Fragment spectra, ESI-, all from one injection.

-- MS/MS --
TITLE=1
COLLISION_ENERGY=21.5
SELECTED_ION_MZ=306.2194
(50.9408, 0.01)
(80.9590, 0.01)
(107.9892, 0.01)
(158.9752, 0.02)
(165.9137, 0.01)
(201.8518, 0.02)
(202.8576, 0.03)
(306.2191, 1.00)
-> Ion formula C16H33O3S-; adduct and structure open. The selected precursor is its M+1 isotope peak. RT 2.3 min.

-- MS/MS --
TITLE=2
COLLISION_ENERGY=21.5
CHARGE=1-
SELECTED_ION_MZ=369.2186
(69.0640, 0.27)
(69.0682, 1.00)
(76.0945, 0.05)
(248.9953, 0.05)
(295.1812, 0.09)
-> Ion formula probably C22H29N2O3-. This scan alone may not settle the call. RT 2.3 min.

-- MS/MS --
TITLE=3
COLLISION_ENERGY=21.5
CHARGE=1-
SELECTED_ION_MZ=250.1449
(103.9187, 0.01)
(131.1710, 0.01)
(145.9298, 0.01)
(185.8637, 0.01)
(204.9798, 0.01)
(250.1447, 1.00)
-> Likely inorganic or metal-containing ion. This scan alone may not settle the call. RT 2.3 min.

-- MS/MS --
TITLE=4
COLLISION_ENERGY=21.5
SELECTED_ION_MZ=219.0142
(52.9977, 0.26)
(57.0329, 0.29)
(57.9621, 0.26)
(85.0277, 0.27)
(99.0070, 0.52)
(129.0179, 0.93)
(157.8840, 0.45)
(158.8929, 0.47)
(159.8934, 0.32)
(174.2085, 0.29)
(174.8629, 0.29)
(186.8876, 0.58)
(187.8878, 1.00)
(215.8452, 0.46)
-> Likely inorganic or metal-containing ion. RT 2.3 min.

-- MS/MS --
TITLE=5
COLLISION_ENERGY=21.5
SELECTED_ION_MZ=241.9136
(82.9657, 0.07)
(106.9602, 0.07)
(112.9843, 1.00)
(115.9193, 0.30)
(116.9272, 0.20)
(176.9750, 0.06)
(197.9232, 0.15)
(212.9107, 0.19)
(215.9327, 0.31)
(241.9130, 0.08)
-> Likely inorganic or metal-containing ion. RT 2.3 min.

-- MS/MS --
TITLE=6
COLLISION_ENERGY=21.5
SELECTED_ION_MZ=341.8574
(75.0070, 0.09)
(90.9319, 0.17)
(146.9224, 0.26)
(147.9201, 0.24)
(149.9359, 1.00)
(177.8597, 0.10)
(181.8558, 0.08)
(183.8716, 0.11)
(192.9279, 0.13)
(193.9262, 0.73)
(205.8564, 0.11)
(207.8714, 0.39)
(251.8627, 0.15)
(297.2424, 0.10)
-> Likely inorganic or metal-containing ion. RT 2.3 min.

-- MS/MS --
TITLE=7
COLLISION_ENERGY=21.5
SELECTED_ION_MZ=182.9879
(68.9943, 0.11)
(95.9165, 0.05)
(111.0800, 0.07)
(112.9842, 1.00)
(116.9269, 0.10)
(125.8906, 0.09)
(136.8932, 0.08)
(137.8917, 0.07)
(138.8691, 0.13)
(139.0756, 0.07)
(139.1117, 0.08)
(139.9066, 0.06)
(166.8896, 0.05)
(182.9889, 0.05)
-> Likely inorganic or metal-containing ion. RT 2.3 min.

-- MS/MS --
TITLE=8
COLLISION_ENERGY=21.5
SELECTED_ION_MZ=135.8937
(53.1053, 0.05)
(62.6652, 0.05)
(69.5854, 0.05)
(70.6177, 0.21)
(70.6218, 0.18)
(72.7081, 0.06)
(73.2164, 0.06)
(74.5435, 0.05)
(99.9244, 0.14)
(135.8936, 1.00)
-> Likely inorganic or metal-containing ion. This scan alone may not settle the call. RT 2.3 min.

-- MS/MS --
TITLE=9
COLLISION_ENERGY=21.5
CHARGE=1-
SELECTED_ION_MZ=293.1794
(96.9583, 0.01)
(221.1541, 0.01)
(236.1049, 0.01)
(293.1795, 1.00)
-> Likely Myristyl sulfate, CCCCCCCCCCCCCCOS(=O)(=O)O or a close isomer (C14H30O4S, [M-H]-). RT 2.3 min.

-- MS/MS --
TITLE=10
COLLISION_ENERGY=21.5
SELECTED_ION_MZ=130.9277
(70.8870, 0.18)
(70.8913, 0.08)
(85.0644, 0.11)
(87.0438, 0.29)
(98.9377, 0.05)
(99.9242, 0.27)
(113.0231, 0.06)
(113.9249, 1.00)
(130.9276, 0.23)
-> Likely inorganic or metal-containing ion. RT 2.3 min.

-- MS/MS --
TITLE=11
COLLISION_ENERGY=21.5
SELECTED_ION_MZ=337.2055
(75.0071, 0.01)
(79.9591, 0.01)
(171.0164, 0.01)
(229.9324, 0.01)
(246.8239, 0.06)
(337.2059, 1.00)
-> Ion formula probably C16H33O5S-. Another ion of the same compound would help confirm this. RT 2.3 min.

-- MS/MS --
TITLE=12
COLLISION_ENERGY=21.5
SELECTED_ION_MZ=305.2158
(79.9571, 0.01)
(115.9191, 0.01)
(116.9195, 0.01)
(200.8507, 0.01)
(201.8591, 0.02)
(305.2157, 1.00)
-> Ion formula C16H33O3S-; adduct and structure open. RT 2.3 min.

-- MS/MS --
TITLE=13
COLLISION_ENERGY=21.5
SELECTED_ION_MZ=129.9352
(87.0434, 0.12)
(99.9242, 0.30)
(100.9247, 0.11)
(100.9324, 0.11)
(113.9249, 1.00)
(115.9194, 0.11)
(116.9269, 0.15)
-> Likely inorganic or metal-containing ion. RT 2.3 min.

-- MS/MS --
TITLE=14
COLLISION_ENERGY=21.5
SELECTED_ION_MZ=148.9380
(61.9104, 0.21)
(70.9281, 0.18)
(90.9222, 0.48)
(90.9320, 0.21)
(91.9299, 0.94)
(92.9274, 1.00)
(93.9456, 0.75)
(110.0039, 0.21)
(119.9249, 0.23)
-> Likely inorganic or metal-containing ion. The spectrum may be mixed. RT 2.3 min.

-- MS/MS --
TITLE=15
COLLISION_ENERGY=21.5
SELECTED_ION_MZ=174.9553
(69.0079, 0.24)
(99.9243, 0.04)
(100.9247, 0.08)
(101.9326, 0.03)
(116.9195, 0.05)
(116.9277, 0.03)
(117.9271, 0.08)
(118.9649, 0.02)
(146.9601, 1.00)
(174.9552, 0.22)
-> Likely inorganic or metal-containing ion. RT 2.4 min.

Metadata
Organism or sample type: Solanum lycopersicum
Mass spectrometer: Thermo Q Exactive Plus Orbitrap
Study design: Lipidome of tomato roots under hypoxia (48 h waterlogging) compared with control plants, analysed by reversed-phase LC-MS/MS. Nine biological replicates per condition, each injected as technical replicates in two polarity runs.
Run details: extract: isopropanol/chloroform/methanol lipid extraction; material: roots; treatment: control (no waterlogging); strain: Moneymaker; method: C30 reversed phase, negative mode
Dataset: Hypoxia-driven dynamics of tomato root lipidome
